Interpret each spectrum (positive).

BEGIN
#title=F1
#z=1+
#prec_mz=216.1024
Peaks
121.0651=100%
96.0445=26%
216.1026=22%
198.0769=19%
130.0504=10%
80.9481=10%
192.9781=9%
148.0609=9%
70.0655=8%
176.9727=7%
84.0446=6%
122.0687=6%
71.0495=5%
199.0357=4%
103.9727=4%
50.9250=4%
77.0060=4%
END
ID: Ion formula C13H14NO2+; adduct and structure open. A better scan would help confirm this. (p = 0.97). RT = 46 s

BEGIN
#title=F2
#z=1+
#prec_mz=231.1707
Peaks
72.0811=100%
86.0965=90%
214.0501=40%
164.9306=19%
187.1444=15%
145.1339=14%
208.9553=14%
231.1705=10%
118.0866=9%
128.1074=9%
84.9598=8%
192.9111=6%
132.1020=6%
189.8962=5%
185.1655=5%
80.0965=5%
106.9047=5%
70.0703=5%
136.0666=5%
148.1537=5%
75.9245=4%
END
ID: Main product ions: 187.1444 C9H19N2O2+, 86.0965 C5H12N+, 72.0811 C4H10N+. [M+H]+ of C11H22N2O3; a weak lead is ValylIsoleucine, CCC(C)C(NC(=O)C(N)C(C)C)C(=O)O or something close to it. (p = 0.51). RT = 47 s

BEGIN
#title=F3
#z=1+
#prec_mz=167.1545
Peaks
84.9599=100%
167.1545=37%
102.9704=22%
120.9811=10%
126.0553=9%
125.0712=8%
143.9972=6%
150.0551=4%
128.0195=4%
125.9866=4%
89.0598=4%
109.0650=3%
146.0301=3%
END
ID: Ion formula probably C10H19N2+. Another ion of the same compound would help confirm this. Much of the strong signal is not assigned to this ion. RT = 43 s

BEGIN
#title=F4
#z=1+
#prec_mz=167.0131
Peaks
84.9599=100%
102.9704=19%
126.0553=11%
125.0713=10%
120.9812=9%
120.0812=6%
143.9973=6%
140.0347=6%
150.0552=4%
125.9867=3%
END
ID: Probably not a sample metabolite as such: calcium adduct ion, CaC5H7N2O2+. (p = 0.65). RT = 47 s

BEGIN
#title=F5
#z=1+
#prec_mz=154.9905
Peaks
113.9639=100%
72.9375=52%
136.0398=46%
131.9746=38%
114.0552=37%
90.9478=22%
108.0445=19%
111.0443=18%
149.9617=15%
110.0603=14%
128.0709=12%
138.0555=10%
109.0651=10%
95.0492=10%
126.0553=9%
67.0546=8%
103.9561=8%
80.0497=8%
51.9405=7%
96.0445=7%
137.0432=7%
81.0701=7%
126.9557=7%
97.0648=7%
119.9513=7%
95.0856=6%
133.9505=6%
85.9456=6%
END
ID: Probably not a sample metabolite as such: iron adduct ion, FeC4H7N2O+. (p = 0.97). RT = 48 s

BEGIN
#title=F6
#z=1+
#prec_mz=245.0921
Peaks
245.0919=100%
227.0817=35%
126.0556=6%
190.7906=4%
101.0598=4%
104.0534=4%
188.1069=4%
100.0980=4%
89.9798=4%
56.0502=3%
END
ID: Mass differences fit H2O to 227.0817. Fragments: 227.0817 C13H11N2O2+, 126.0556 C6H8NO2+, 101.0598 C5H9O2+, 56.0502 C3H6N+. Ion C13H13N2O3+, likely [M+H]+ of C13H12N2O3; structure open. (p = 0.71). RT = 44 s.
Possible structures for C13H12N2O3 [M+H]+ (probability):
- 3-methyl-2-(5-methylpyrimidin-2-yl)oxybenzoic acid, Cc1cnc(Oc2c(C)cccc2C(=O)O)nc1 11%
- something else 89%

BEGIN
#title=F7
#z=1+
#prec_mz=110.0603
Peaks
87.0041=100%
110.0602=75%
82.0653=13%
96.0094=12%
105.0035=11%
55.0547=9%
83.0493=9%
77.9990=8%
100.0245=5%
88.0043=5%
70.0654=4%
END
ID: Mass differences fit CO to 82.0653. Ion formula probably C6H8NO+. A better scan would help confirm this. Much of the strong signal is not assigned to this ion. RT = 49 s

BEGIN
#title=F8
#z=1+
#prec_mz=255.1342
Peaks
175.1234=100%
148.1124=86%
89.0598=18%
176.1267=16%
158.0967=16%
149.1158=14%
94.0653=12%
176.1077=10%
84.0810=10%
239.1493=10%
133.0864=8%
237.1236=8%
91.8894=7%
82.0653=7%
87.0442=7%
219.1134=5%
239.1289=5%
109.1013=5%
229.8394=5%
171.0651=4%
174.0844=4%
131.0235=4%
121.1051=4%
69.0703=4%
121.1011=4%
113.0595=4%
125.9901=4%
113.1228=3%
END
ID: Fragments: 175.1234 C11H15N2+, 148.1124 C10H14N+, 89.0598 C4H9O2+. [M+H]+ of C12H18N2O4; best candidate, uncertain: pyrraline, NC(CCCCn1c(C=O)ccc1CO)C(=O)O. (p = 0.54). RT = 44 s.
Possible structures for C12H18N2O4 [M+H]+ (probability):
- pyrraline, NC(CCCCn1c(C=O)ccc1CO)C(=O)O 54%
- something else 46%

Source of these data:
Organism or sample type: Homo sapiens
Instrument: Q Exactive
Preparation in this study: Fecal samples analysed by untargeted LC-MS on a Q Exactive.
Material: feces
Clinical group: inflammatory bowel disease
Dataset: IBD Stool Samples Metabolomics
Keywords: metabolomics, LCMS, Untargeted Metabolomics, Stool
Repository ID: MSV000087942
